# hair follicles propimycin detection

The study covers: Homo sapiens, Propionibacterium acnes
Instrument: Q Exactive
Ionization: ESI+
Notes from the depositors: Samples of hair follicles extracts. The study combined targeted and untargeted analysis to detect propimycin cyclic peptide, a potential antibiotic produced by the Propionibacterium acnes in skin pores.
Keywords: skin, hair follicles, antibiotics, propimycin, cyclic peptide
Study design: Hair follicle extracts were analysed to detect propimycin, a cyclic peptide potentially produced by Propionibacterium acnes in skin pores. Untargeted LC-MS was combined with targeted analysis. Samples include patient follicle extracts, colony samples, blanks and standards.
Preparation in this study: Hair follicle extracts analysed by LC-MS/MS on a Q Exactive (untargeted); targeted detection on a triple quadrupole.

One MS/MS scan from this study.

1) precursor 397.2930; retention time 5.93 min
119.0855 = 100 C9H11+, 397.2942 = 45 precursor, 296.2941 = 16, 128.1069 = 12, 235.1481 = 5, 120.0888 = 4, 89.0597 = 4
Identity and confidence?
Probably MG 18:0;O, C21H42O5, as [M+Na]+. This ion alone may not settle the call. Estimated probability 0.81.
